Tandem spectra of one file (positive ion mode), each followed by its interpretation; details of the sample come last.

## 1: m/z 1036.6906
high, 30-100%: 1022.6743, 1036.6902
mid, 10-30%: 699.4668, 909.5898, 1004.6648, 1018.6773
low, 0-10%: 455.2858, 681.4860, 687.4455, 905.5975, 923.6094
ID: [M+H]+ of C53H93N7O13; a weak lead is COC(=O)CC1NC(=O)C(C(C)C)NC(=O)C(CC(C)C)NC(=O)C(CC(C)C)NC(=O)C(CCC(=O)O)NC(=O)CC(CCCCCCCCC(C)C)OC(=O)C(CC(C)C)NC(=O)C(CC(C)C)NC1=O or something close to it. Class: Peptidomimetics. RT = 602 s.
Peak assignments: m/z 1004.6648 C52H90N7O12+ | m/z 1018.6773 C53H92N7O12+ | m/z 1022.6743 C52H92N7O13+ | m/z 1036.6902 C53H94N7O13+ precursor
Structure candidates for C53H93N7O13 [M+H]+, most likely first: 6% Surfactin C, CC(C)CCCCCCCCCC1CC(O)=NC(CCC(=O)O)C(O)=NC(CC(C)C)C(O)=NC(CC(C)C)C(O)=NC(C(C)C)C(O)=NC(CC(=O)O)C(O)=NC(CC(C)C)C(O)=NC(CC(C)C)C(=O)O1 | 5% COC(=O)CC1NC(=O)C(C(C)C)NC(=O)C(CC(C)C)NC(=O)C(CC(C)C)NC(=O)C(CCC(=O)O)NC(=O)CC(CCCCCCCCC(C)C)OC(=O)C(CC(C)C)NC(=O)C(CC(C)C)NC1=O | 4% CC(C)CCCCCCCCC1CC(=O)NC(CCC(=O)O)C(=O)NC(CC(C)C)C(=O)NC(CC(C)C)C(=O)NC(CC(C)C)C(=O)NC(CC(=O)O)C(=O)NC(CC(C)C)C(=O)NC(CC(C)C)C(=O)O1 (in silico) | 85% not listed

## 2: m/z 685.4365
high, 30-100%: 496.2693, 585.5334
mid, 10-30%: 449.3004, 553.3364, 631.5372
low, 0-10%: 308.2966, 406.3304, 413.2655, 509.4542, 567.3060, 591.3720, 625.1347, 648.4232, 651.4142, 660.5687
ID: [M+Na]+ of C42H63O4P; a weak lead is Tris(2,4-di-tert-butylphenyl)phosphate, CC(C)(C)c1ccc(OP(=O)(Oc2ccc(C(C)(C)C)cc2C(C)(C)C)Oc2ccc(C(C)(C)C)cc2C(C)(C)C)c(C(C)(C)C)c1 or something close to it. This scan alone may not settle the call. RT = 605 s.
Peak assignments: m/z 496.2693 C28H42NaO4P+•
Structure candidates for C42H63O4P [M+Na]+, most likely first: 23% Tris(2,4-di-tert-butylphenyl)phosphate, CC(C)(C)c1ccc(OP(=O)(Oc2ccc(C(C)(C)C)cc2C(C)(C)C)Oc2ccc(C(C)(C)C)cc2C(C)(C)C)c(C(C)(C)C)c1 | 77% not listed

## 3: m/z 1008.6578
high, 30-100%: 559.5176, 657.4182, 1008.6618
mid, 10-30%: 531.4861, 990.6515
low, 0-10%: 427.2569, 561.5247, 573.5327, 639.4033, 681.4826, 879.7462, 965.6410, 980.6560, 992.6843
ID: Tentative composition C51H90N7O13+. Class: Peptidomimetics. RT = 605 s.
Peak assignments: m/z 990.6515 C51H88N7O12+ | m/z 1008.6618 C51H90N7O13+ precursor
Structure candidates for C51H89N7O13 [M+H]+, most likely first: 6% Surfactin A, CC(C)CCCCCCCC1CC(=O)NC(CCC(=O)O)C(=O)NC(CC(C)C)C(=O)NC(CC(C)C)C(=O)NC(C(C)C)C(=O)NC(CC(=O)O)C(=O)NC(CC(C)C)C(=O)NC(CC(C)C)C(=O)O1 | 4% CCC(C)CCCCCCC1CC(=O)NC(CCC(=O)O)C(=O)NC(CC(C)C)C(=O)NC(CC(C)C)C(=O)NC(C(C)C)C(=O)NC(CC(=O)O)C(=O)NC(CC(C)C)C(=O)NC(CC(C)C)C(=O)O1 | 90% not listed

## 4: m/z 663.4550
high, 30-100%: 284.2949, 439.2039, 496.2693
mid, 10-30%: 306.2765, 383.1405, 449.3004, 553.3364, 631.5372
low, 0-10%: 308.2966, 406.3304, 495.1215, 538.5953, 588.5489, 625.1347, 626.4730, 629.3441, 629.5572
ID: Tentative composition C42H64O4P+. This scan alone may not settle the call. RT = 605 s

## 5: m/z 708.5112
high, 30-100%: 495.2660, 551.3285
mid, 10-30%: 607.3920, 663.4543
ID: Mass differences fit C2H7N to 663.4543. Tentative formulas, best first: C44H71NO4P+ (score 0.13, explains 92%). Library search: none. RT = 610 s

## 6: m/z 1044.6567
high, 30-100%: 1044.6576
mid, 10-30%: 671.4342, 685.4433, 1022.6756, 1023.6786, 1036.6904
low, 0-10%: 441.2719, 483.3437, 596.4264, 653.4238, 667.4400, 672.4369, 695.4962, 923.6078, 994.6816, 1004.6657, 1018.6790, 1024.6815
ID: Tentative composition C52H91N7NaO13+. RT = 611 s

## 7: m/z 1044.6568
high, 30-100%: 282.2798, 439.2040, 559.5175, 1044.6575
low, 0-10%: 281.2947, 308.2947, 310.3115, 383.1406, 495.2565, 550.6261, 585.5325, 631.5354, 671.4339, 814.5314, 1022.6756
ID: Tentative composition C52H91N7NaO13+. RT = 611 s

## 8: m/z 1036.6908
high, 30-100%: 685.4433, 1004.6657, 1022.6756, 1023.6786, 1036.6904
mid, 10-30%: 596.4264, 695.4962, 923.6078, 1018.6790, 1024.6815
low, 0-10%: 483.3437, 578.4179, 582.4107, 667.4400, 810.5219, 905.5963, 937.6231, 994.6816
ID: [M+H]+ of C53H93N7O13; a weak lead is COC(=O)CCC1NC(=O)CC(CCCCCCCCC(C)C)OC(=O)C(C(C)C)NC(=O)C(CC(C)C)NC(=O)C(CC(=O)OC)NC(=O)C(C(C)C)NC(=O)C(CC(C)C)NC(=O)C(CC(C)C)NC1=O or something close to it. Class: Peptidomimetics. RT = 611 s.
Peak assignments: m/z 685.4433 C39H61N2O8+ | m/z 937.6231 C48H85N6O12+ | m/z 994.6816 C51H92N7O12+ | m/z 1004.6657 C52H90N7O12+ | m/z 1018.6790 C53H92N7O12+ | m/z 1022.6756 C52H92N7O13+ | m/z 1023.6786 C52H93N7O13+• | m/z 1036.6904 C53H94N7O13+ precursor

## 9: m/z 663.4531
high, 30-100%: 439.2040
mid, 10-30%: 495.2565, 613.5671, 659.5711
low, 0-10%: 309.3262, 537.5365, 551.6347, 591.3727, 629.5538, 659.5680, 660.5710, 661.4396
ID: Tentative composition C42H64O4P+. RT = 612 s.
Peak assignments: m/z 439.2040 C26H32O4P+

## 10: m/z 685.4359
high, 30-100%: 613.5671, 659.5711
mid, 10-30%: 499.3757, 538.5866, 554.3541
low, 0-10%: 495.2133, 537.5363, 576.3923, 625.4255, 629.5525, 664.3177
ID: Tentative composition C42H63NaO4P+. This scan alone may not settle the call. Much of the strong signal is not assigned to this ion. RT = 614 s

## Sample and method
Source: Bacillus
Mass spectrometer: Waters Vion IMS QTof
Extract: ethyl acetate
Material: fermentation broth supernatant
Strain: Bacillus phylogenetic group B2
Run details: chromatography: Reversed phase; ACQUITY UPLC BEH C18 (50 x 2.1mm,1.7um)
Dataset: Metabolomics and Molecular Networking-Guided Screening of Bacillus-Derived Bioactive Compounds Against a Highly Lethal Vibrio Species
